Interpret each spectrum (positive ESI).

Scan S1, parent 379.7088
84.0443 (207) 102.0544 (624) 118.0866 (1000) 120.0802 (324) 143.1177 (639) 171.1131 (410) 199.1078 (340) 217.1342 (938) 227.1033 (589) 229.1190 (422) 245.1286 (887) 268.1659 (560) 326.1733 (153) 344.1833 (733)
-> By mass alone: 120.0802 C8H10N+, 118.0866 C5H12NO2+, 102.0544 C4H8NO2+, 84.0443 C4H6NO+. Commonly read as 120.0802 (phenylalanine immonium), 84.0443 (glutamate or glutamine fragment), though other structures fit. It comes off at 2.6 min.

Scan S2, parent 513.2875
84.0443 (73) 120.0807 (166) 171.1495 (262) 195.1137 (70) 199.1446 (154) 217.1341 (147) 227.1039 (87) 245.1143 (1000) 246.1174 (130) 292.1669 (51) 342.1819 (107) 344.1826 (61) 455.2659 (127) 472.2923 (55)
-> By mass alone: 171.1495 C9H19N2O+, 120.0807 C8H10N+, 84.0443 C4H6NO+. Commonly read as 120.0807 (phenylalanine immonium), though other structures fit. It comes off at 2.7 min.

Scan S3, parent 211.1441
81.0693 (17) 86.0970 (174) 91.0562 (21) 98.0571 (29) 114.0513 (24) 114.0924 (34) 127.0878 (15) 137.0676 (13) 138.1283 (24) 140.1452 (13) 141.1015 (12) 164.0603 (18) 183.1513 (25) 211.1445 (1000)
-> Fragments: 141.1015 C7H13N2O+, 138.1283 C9H16N+, 86.0970 C5H12N+, 81.0693 C6H9+. [M+H]+ of C11H18N2O2; a weak lead is Cyclo(proline-leucine), CC(C)CC1NC(=O)C2CCCN2C1=O or something close to it. Likely class: Carboxylic acids and derivatives. It comes off at 3.2 min.
Structure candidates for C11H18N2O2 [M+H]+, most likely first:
  43% Cyclo(proline-leucine), CC(C)CC1NC(=O)C2CCCN2C1=O
  8% CCCCC1NC(=O)C2CCCN2C1=O
  49% something else

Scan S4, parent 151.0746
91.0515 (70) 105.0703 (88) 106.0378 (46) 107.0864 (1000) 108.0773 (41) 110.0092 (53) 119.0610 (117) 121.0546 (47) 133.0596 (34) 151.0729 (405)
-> Ion C9H11O2+, likely [M+H]+ of C9H10O2; structure open. This scan alone may not settle the call. It comes off at 3.1 min.
Structure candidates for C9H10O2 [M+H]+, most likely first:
  9% 3,4-Dimethylbenzoic acid, Cc1ccc(C(=O)O)cc1C
  5% 3,5-dimethylbenzoic acid, Cc1cc(C)cc(C(=O)O)c1
  86% something else

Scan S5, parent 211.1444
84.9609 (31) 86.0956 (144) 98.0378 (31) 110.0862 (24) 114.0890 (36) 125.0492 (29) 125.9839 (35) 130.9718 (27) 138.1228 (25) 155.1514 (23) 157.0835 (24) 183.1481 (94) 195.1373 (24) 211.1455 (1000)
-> Mass differences fit CO to 183.1481. By mass alone: 86.0956 C5H12N+. Commonly read as 86.0956 (leucine or isoleucine immonium), though other structures fit. It comes off at 3.3 min.

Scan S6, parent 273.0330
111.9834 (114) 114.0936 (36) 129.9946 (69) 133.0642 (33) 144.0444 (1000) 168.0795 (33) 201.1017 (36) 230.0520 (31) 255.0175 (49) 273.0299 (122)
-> Ion C13H9N2O3S+, likely [M+H]+ of C13H8N2O3S; structure open. This scan alone may not settle the call. It comes off at 3.1 min.
Structure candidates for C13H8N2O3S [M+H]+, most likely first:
  27% Indolokine A5, O=C(O)c1csc(C(=O)c2c[nH]c3ccccc23)n1
  13% 1H-indole-3-carbonyl 1,3-thiazole-4-carboxylate, O=C(OC(=O)c1c[nH]c2ccccc12)c1cscn1
  60% something else

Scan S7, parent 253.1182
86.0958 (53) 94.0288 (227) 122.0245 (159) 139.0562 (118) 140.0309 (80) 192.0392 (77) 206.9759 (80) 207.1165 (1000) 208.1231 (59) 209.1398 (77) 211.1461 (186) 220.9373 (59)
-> The ion is C12H17N2O4+. This scan alone may not settle the call. It comes off at 3.3 min.

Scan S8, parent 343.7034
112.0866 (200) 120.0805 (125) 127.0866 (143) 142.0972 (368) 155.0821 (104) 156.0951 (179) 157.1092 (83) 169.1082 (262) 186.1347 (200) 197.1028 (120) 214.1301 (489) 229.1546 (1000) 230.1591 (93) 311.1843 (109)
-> By mass alone: 120.0805 C8H10N+. It comes off at 2.5 min.

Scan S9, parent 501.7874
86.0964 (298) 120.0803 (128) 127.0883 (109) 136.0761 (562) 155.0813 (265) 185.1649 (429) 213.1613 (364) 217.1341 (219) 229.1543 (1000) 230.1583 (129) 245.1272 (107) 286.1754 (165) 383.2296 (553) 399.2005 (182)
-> By mass alone: 136.0761 C8H10NO+, 120.0803 C8H10N+, 86.0964 C5H12N+. Commonly read as 136.0761 (tyrosine immonium), 86.0964 (leucine or isoleucine immonium), though other structures fit. It comes off at 2.9 min.

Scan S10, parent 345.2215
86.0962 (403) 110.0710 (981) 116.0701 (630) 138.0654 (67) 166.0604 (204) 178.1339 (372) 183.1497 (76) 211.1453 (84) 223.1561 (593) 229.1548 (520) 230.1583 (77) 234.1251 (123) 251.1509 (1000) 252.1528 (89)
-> Probably not a sample metabolite as such: magnesium adduct ion, MgC13H34N2O5Na+. It comes off at 2.6 min.

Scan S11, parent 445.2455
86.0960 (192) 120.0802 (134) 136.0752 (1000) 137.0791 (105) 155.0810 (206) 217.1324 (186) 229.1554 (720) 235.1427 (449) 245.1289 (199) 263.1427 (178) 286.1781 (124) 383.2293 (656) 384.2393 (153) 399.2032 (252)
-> Mass differences fit C2H6O to 399.2032. By mass alone: 120.0802 C8H10N+, 86.0960 C5H12N+. Commonly read as 86.0960 (leucine or isoleucine immonium), though other structures fit. It comes off at 2.8 min.

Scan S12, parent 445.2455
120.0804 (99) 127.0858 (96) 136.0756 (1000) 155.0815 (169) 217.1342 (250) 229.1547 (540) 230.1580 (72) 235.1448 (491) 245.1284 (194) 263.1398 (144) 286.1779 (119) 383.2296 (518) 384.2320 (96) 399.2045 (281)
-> Mass differences fit C2H6O to 399.2045. By mass alone: 120.0804 C8H10N+. It comes off at 2.8 min.

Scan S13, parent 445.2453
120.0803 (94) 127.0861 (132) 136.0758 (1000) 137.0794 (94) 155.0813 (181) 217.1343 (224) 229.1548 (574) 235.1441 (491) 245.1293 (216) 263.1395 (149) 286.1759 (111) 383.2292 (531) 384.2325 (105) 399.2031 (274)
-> Mass differences fit C2H6O to 399.2031. By mass alone: 120.0803 C8H10N+. Formula candidates: C23H33N4O5+, score 0.08. It comes off at 2.8 min.

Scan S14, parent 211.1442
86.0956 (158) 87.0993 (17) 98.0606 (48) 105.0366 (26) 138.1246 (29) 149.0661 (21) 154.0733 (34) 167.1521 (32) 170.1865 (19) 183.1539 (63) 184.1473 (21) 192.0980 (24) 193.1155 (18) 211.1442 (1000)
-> Peaks explained: 98.0606 C5H8NO+, 86.0956 C5H12N+. Ion C11H19N2O2+, likely [M+H]+ of C11H18N2O2; structure open. It comes off at 3.2 min.

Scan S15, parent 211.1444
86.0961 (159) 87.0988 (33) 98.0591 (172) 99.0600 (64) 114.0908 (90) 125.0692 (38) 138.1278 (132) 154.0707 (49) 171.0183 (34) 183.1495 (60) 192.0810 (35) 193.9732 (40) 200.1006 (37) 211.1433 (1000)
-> Mass differences fit CO to 183.1495. Peaks explained: 183.1495 C10H19N2O+, 138.1278 C9H16N+, 114.0908 C6H12NO+, 98.0591 C5H8NO+, 86.0961 C5H12N+. [M+H]+ of C11H18N2O2; a weak lead is Cyclo(proline-leucine), CC(C)CC1NC(=O)C2CCCN2C1=O or something close to it. Likely class: Carboxylic acids and derivatives. It comes off at 3.2 min.
Structure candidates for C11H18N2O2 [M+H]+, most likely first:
  43% Cyclo(proline-leucine), CC(C)CC1NC(=O)C2CCCN2C1=O
  57% something else

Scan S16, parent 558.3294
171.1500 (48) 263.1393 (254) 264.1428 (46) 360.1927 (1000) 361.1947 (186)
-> Likely CC(C)C(N)C(=O)NC(C(=O)N1CCCC1C(=O)N1CCCC1C(=O)NC(Cc1ccccc1)C(=O)O)C(C)C or a close isomer (C29H43N5O6, [M+H]+). Likely class: Polypeptides. It comes off at 2.6 min.
Structure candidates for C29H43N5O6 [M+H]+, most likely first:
  78% CC(C)C(N)C(=O)NC(C(=O)N1CCCC1C(=O)N1CCCC1C(=O)NC(Cc1ccccc1)C(=O)O)C(C)C
  22% something else

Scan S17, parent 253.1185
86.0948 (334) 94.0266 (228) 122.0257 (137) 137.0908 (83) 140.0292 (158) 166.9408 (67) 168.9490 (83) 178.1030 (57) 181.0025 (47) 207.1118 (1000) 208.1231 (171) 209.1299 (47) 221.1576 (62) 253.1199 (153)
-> Mass differences fit CH2O2 to 207.1118. Ion C12H17N2O4+, likely [M+H]+ of C12H16N2O4; structure open. This scan alone may not settle the call. It comes off at 3.3 min.

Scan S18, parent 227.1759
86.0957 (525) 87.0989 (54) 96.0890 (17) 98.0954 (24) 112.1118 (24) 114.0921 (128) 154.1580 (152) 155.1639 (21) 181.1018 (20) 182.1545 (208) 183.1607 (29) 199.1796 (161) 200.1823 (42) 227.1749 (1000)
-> Mass differences fit CO to 199.1796, CH3NO to 182.1545. Main product ions: 199.1796 C11H23N2O+, 182.1545 C11H20NO+, 154.1580 C10H20N+, 86.0957 C5H12N+. [M+H]+ of C12H22N2O2; a weak lead is Cyclo(L-leucyl-leucyl), CC(C)CC1NC(=O)C(CC(C)C)NC1=O or something close to it. Likely class: Carboxylic acids and derivatives. It comes off at 2.8 min.
Structure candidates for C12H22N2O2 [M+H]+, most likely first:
  50% Cyclo(L-leucyl-leucyl), CC(C)CC1NC(=O)C(CC(C)C)NC1=O
  4% Cyclo-(Leu-Ile), CCC(C)C1N=C(O)C(CC(C)C)N=C1O
  46% something else

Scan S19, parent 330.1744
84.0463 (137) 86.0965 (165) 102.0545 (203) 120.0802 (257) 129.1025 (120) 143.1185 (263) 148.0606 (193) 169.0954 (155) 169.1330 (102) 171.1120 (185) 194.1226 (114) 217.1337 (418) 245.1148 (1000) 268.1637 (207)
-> By mass alone: 143.1185 C7H15N2O+, 129.1025 C6H13N2O+, 120.0802 C8H10N+, 102.0545 C4H8NO2+, 86.0965 C5H12N+. Commonly read as 120.0802 (phenylalanine immonium), 86.0965 (leucine or isoleucine immonium), though other structures fit. It comes off at 2.5 min.

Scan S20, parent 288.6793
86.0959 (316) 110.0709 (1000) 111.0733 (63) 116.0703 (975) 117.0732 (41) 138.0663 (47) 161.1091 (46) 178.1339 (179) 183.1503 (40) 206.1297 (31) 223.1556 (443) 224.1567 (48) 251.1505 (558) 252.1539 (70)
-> By mass alone: 86.0959 C5H12N+. Commonly read as 86.0959 (leucine or isoleucine immonium), though other structures fit. It comes off at 2.5 min.

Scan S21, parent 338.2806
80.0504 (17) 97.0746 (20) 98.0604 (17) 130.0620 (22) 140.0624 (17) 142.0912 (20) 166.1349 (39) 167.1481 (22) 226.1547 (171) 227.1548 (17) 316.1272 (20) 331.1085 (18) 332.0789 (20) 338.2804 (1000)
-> By mass alone: 98.0604 C5H8NO+, 80.0504 C5H6N+. Formula candidates: C19H36N3O2+, score 0.15. It comes off at 3.2 min.

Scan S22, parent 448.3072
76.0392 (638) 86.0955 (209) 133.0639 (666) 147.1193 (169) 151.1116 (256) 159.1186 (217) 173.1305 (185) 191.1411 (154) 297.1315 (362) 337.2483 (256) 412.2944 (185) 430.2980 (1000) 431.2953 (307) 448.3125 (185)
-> Mass differences fit H2O to 430.2980. Fragments: 133.0639 C9H9O+, 76.0392 C2H6NO2+. Ion formula probably C26H42NO5+. It comes off at 3.3 min.

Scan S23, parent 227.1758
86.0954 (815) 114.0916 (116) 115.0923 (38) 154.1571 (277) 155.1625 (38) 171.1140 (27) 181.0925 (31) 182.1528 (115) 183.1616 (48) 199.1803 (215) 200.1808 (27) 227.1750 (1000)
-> Mass differences fit CO to 199.1803, CH3NO to 182.1528. Ion C12H23N2O2+, likely [M+H]+ of C12H22N2O2; structure open. Likely class: Carboxylic acids and derivatives. This scan alone may not settle the call. It comes off at 2.8 min.
Structure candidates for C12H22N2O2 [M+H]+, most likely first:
  30% Cyclo(L-leucyl-leucyl), CC(C)CC1NC(=O)C(CC(C)C)NC1=O
  9% Cyclo-(Leu-Ile), CCC(C)C1N=C(O)C(CC(C)C)N=C1O
  5% cyclo(L-isoleucyl-isoleucyl), CCC(C)C1NC(=O)C(C(C)CC)NC1=O
  56% something else

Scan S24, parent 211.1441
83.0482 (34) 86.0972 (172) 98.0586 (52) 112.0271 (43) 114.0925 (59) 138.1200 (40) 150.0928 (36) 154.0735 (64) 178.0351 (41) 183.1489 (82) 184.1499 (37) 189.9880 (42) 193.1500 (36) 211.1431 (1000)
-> Mass differences fit CO to 183.1489. Main product ions: 183.1489 C10H19N2O+, 98.0586 C5H8NO+, 86.0972 C5H12N+, 83.0482 C5H7O+. [M+H]+ of C11H18N2O2; a weak lead is Cyclo(proline-leucine), CC(C)CC1NC(=O)C2CCCN2C1=O or something close to it. Likely class: Carboxylic acids and derivatives. It comes off at 3.2 min.
Structure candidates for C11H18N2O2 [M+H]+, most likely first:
  34% Cyclo(proline-leucine), CC(C)CC1NC(=O)C2CCCN2C1=O
  4% CCCCC1NC(=O)C2CCCN2C1=O
  62% something else

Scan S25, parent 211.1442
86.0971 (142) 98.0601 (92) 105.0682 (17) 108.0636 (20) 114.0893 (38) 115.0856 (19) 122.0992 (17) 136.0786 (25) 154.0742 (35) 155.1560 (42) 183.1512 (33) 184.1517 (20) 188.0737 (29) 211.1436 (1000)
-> Assigned ions: 115.0856 C5H11N2O+, 98.0601 C5H8NO+, 86.0971 C5H12N+. [M+H]+ of C11H18N2O2; a weak lead is Cyclo(proline-leucine), CC(C)CC1NC(=O)C2CCCN2C1=O or something close to it. It comes off at 3.1 min.

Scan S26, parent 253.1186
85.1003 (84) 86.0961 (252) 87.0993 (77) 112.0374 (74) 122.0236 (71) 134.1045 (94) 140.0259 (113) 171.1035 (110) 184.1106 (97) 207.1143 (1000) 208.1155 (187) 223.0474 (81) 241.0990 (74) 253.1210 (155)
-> Peaks explained: 122.0236 C6H4NO2+, 86.0961 C5H12N+, 85.1003 C6H13+. Ion C12H17N2O4+, likely [M+H]+ of C12H16N2O4; structure open. It comes off at 3.3 min.

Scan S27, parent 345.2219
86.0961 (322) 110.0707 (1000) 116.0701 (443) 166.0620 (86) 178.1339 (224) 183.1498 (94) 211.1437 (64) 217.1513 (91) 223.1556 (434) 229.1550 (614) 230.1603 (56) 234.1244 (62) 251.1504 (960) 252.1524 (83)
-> By mass alone: 116.0701 C5H10NO2+, 86.0961 C5H12N+. Commonly read as 86.0961 (leucine or isoleucine immonium), though other structures fit. It comes off at 2.6 min.

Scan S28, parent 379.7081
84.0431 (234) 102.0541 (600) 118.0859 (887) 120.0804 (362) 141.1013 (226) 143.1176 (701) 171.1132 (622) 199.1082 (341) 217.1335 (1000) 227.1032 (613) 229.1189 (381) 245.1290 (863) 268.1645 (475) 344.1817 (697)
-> By mass alone: 120.0804 C8H10N+, 118.0859 C5H12NO2+, 102.0541 C4H8NO2+. Commonly read as 120.0804 (phenylalanine immonium), though other structures fit. It comes off at 2.7 min.

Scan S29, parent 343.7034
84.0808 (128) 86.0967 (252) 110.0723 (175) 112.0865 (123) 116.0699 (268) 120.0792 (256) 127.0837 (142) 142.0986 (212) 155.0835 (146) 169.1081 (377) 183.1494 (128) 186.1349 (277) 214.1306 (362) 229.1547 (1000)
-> By mass alone: 116.0699 C5H10NO2+, 86.0967 C5H12N+, 84.0808 C5H10N+. Commonly read as 86.0967 (leucine or isoleucine immonium), though other structures fit. It comes off at 2.6 min.

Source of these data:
Study organism: Homo sapiens
MS platform: maXis
Study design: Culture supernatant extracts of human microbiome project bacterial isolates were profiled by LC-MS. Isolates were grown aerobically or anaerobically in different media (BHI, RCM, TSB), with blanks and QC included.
Sample metadata: method: C18 reverse phase, positive ESI, maXis Impact HD; extract: SPE, 100% methanol elution; material: culture supernatant; strain: Corynebacterium sp. HFH0082; setting: aerobic; medium: reinforced clostridial medium
Title: HMP cultures full set
Keywords: bacteria, cultures, gut
